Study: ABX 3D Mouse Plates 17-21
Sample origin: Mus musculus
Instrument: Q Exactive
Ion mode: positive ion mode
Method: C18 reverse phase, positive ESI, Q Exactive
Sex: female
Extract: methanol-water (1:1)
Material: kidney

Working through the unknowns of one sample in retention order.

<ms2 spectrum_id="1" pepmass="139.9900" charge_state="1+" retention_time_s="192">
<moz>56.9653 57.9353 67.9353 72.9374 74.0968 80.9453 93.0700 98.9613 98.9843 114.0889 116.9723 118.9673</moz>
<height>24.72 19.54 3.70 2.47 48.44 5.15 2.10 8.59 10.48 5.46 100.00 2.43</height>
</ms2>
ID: Likely inorganic or metal-containing ion.

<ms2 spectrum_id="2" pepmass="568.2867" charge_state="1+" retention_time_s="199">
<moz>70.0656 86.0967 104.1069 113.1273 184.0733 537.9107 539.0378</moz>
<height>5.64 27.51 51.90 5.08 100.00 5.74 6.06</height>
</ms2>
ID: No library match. Formula candidates: C27H42N3O10+ (score 0.21, explains 78%). Fragments with one fitting formula: 104.1069 C5H14NO+, 86.0967 C5H12N+, 70.0656 C4H8N+. Commonly read as 104.1069 (choline), though other structures fit.

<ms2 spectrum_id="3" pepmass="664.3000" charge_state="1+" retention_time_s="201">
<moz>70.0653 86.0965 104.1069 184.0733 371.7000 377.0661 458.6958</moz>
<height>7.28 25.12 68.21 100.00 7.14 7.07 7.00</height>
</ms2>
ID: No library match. No confident formula. Fragments with one fitting formula: 104.1069 C5H14NO+, 86.0965 C5H12N+, 70.0653 C4H8N+. Commonly read as 104.1069 (choline), though other structures fit.

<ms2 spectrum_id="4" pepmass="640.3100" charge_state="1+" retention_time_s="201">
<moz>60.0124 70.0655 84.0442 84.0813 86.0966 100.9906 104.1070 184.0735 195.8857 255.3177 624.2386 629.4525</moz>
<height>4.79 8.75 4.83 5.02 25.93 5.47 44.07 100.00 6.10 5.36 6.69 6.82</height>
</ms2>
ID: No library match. No confident formula. Fragments with one fitting formula: 104.1070 C5H14NO+, 86.0966 C5H12N+, 84.0813 C5H10N+, 70.0655 C4H8N+. Commonly read as 104.1070 (choline), though other structures fit.

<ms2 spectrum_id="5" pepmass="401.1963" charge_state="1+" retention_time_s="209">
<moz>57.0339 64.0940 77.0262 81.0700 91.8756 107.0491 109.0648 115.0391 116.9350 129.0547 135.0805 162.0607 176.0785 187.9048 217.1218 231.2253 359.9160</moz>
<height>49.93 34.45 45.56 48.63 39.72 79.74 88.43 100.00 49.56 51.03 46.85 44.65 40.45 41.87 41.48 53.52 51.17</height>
<ann>"C3H5O+" "" "" "C6H9+" "" "C7H7O+" "C7H9O+" "C5H7O3+" "" "C6H9O3+" "C9H11O+" "" "" "" "C14H17O2+" "" ""</ann>
</ms2>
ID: Tentatively Enprostil, COC(=O)CCC=C=CCC1C(=O)CC(O)C1C=CC(O)COc1ccccc1 (C23H28O6, [M+H]+).
Chance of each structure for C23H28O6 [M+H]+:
- Enprostil, COC(=O)CCC=C=CCC1C(=O)CC(O)C1C=CC(O)COc1ccccc1: 52%
- not listed: 48%

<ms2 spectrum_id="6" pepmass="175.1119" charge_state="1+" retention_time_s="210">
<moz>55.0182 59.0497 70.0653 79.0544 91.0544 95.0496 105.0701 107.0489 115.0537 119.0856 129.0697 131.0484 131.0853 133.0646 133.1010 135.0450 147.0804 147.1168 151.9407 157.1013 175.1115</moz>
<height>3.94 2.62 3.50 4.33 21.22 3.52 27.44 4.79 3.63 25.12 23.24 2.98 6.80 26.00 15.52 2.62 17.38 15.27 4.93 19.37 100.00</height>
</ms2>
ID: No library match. No confident formula. Mass differences fit H2O to 157.1013, C2H4 to 147.0804, C3H6 to 133.0646, C2H6O to 129.0697. Fragments with one fitting formula: 157.1013 C12H13+, 147.1168 C11H15+, 133.1010 C10H13+, 131.0853 C10H11+, 129.0697 C10H9+, 119.0856 C9H11+, 115.0537 C9H7+, 107.0489 C7H7O+, 105.0701 C8H9+, 95.0496 C6H7O+, 91.0544 C7H7+, 79.0544 C6H7+, 59.0497 C3H7O+, 55.0182 C3H3O+. Commonly read as 91.0544 (benzyl or tropylium), though other structures fit.

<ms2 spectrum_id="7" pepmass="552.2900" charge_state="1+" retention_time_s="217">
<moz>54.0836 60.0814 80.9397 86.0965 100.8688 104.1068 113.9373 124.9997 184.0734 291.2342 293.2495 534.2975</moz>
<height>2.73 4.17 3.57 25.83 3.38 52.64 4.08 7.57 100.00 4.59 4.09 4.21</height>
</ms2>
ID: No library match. No confident formula. Fragments with one fitting formula: 104.1068 C5H14NO+, 86.0965 C5H12N+. Commonly read as 104.1068 (choline), though other structures fit.

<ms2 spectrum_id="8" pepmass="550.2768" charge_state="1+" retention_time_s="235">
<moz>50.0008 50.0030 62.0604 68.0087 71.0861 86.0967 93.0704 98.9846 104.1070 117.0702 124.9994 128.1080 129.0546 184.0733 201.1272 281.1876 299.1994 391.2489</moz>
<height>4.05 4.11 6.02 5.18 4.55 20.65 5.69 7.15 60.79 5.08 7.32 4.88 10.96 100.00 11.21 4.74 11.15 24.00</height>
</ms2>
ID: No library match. Formula candidates: C25H45NO10P+ (score 0.58, explains 84%); C27H45KNO8+ (score 0.23, explains 90%). The first would be C25H44NO10P as [M+H]+. Assuming C25H45NO10P+: peaks explained: 391.2489 C23H35O5+, 281.1876 C13H30O4P+, 201.1272 C14H17O+, 184.0733 C5H15NO4P+, 129.0546 C6H9O3+, 128.1080 C7H14NO+, 124.9994 C2H6O4P+, 117.0702 C9H9+, 104.1070 C5H14NO+, 98.9846 H4O4P+, 93.0704 C7H9+, 86.0967 C5H12N+, 71.0861 C5H11+, 62.0604 C2H8NO+, 50.0030 C3N+.

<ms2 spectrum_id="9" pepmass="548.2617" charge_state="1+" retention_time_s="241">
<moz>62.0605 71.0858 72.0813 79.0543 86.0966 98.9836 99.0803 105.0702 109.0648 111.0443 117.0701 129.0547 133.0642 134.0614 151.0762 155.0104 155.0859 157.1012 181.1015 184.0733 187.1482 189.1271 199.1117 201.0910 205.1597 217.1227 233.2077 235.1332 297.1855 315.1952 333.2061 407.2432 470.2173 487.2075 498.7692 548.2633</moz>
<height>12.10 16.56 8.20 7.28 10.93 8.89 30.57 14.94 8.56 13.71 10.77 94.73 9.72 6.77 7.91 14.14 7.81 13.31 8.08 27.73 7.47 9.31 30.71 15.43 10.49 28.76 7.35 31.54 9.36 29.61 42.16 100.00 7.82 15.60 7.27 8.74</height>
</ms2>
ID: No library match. Formula candidates: C25H43NO10P+ (score 0.79, explains 100%). Assuming C25H43NO10P+: assigned ions: 487.2075 C23H36O9P+, 407.2432 C23H35O6+, 333.2061 C20H29O4+, 315.1952 C20H27O3+, 297.1855 C20H25O2+, 235.1332 C14H19O3+, 217.1227 C14H17O2+, 205.1597 C14H21O+, 201.0910 C13H13O2+, 199.1117 C14H15O+, 189.1271 C13H17O+, 187.1482 C14H19+, 184.0733 C5H15NO4P+, 181.1015 C14H13+, 157.1012 C12H13+, 155.0859 C12H11+, 155.0104 C3H8O5P+, 151.0762 C9H11O2+, 133.0642 C9H9O+, 129.0547 C6H9O3+, 117.0701 C9H9+, 111.0443 C6H7O2+, 109.0648 C7H9O+, 105.0702 C8H9+, 99.0803 C6H11O+, 98.9836 H4O4P+, 86.0966 C5H12N+, 79.0543 C6H7+, 72.0813 C4H10N+, 71.0858 C5H11+, 62.0605 C2H8NO+. Mass differences fit C2H8NO4P to 407.2432.

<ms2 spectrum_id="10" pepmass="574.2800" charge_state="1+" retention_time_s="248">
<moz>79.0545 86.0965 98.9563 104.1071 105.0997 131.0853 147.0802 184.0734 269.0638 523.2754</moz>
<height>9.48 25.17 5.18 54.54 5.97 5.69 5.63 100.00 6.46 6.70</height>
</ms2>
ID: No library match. No confident formula. Fragments with one fitting formula: 131.0853 C10H11+, 104.1071 C5H14NO+, 86.0965 C5H12N+, 79.0545 C6H7+. Commonly read as 104.1071 (choline), though other structures fit.

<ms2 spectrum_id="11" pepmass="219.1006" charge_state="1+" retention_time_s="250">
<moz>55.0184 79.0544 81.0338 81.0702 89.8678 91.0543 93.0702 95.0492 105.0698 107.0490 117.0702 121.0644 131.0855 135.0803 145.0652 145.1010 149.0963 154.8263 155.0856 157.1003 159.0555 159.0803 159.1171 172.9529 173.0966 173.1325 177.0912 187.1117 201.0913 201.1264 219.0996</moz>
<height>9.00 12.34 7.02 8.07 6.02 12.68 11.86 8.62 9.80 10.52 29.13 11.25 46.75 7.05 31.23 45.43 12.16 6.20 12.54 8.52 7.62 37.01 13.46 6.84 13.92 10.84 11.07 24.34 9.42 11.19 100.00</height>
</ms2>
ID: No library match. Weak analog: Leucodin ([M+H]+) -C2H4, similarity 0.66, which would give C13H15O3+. No confident formula. Mass differences fit C2H2O to 177.0912, C2H4O2 to 159.0803, CH2O2 + H2O to 155.0856, C2H2O3 to 145.1010. Fragments with one fitting formula: 159.1171 C12H15+, 155.0856 C12H11+, 149.0963 C10H13O+, 145.1010 C11H13+, 135.0803 C9H11O+, 131.0855 C10H11+, 121.0644 C8H9O+, 117.0702 C9H9+, 107.0490 C7H7O+, 105.0698 C8H9+, 95.0492 C6H7O+, 93.0702 C7H9+, 91.0543 C7H7+, 81.0702 C6H9+, 81.0338 C5H5O+, 79.0544 C6H7+, 55.0184 C3H3O+. Commonly read as 91.0543 (benzyl or tropylium), though other structures fit.

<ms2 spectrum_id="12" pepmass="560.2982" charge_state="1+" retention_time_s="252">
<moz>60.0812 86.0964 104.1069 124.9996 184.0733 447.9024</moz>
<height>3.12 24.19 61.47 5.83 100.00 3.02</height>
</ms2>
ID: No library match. Formula candidates: C27H47NO9P+ (score 0.80, explains 94%); C32H43NNaO6+ (score 0.12, explains 94%). The first would be C27H46NO9P as [M+H]+. Assuming C27H47NO9P+: peaks explained: 184.0733 C5H15NO4P+, 124.9996 C2H6O4P+, 104.1069 C5H14NO+, 86.0964 C5H12N+.

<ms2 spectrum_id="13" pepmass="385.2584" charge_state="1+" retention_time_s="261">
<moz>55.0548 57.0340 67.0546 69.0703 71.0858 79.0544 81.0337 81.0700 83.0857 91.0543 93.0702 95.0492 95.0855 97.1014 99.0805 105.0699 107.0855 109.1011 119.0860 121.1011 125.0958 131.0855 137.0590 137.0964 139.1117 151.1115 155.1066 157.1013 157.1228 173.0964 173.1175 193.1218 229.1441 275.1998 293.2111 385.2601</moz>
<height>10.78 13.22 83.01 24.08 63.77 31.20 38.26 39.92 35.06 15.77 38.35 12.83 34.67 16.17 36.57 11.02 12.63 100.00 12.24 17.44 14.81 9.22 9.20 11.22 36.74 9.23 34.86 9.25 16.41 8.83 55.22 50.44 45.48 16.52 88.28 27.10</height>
<ann>"C4H7+" "C3H5O+" "C5H7+" "C5H9+" "C5H11+" "C6H7+" "C5H5O+" "C6H9+" "C6H11+" "C7H7+" "C7H9+" "C6H7O+" "C7H11+" "C7H13+" "C6H11O+" "C8H9+" "C8H11+" "C8H13+" "C9H11+" "C9H13+" "C8H13O+" "C10H11+" "C8H9O2+" "C9H13O+" "C9H15O+" "C10H15O+" "C9H15O2+" "C12H13+" "C9H17O2+" "C12H13O+" "C9H17O3+" "C12H17O2+" "C12H21O4+" "C18H27O2+" "C18H29O3+ loss of C3H8O3" "C21H37O6+ (precursor)"</ann>
</ms2>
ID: A weak lead: MG 18:3;O2, C21H36O6, [M+H]+.

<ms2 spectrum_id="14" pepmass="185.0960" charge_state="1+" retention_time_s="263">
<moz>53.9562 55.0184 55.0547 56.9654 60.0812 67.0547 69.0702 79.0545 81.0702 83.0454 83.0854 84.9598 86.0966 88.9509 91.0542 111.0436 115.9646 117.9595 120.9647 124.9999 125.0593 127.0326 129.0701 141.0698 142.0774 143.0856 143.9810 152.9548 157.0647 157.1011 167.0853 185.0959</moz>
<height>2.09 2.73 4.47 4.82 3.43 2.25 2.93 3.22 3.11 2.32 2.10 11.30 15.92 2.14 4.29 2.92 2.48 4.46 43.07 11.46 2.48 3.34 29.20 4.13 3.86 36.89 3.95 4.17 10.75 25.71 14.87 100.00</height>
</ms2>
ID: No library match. No confident formula. Mass differences fit H2O to 167.0853, CO to 157.1011, C2H4 to 157.0647, C2H2O to 143.0856. Fragments with one fitting formula: 157.1011 C12H13+, 143.0856 C11H11+, 141.0698 C11H9+, 129.0701 C10H9+, 91.0542 C7H7+, 81.0702 C6H9+, 79.0545 C6H7+, 67.0547 C5H7+, 60.0812 C3H10N+, 55.0547 C4H7+, 55.0184 C3H3O+.

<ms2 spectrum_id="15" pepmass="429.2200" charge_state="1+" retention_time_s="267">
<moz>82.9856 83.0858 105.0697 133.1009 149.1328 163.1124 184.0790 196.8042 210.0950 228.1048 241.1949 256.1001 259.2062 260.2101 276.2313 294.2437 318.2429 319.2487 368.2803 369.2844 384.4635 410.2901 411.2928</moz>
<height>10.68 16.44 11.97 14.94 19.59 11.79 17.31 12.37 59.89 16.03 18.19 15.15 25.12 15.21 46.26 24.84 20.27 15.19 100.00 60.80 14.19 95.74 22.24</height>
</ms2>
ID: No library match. No confident formula. Fragments with one fitting formula: 163.1124 C11H15O+, 149.1328 C11H17+, 133.1009 C10H13+, 105.0697 C8H9+, 83.0858 C6H11+.

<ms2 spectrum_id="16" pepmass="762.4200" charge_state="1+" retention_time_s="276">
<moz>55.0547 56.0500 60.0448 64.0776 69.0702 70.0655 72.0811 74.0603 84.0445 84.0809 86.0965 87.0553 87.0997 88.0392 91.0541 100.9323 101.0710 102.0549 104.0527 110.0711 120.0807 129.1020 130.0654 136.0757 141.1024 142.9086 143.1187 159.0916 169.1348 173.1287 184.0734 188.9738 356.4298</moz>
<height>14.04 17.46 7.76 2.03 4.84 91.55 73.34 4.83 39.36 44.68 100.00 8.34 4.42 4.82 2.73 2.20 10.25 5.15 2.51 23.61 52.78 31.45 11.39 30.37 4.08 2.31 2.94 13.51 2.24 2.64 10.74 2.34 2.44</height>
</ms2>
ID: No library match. No confident formula. Fragments with one fitting formula: 159.0916 C10H11N2+, 136.0757 C8H10NO+, 130.0654 C9H8N+, 129.1020 C6H13N2O+, 120.0807 C8H10N+, 110.0711 C5H8N3+, 102.0549 C4H8NO2+, 101.0710 C4H9N2O+, 87.0553 C3H7N2O+, 86.0965 C5H12N+, 84.0809 C5H10N+, 84.0445 C4H6NO+, 72.0811 C4H10N+, 70.0655 C4H8N+, 60.0448 C2H6NO+, 56.0500 C3H6N+, 55.0547 C4H7+. Commonly read as 136.0757 (tyrosine immonium), 120.0807 (phenylalanine immonium), 110.0711 (histidine immonium), though other structures fit.
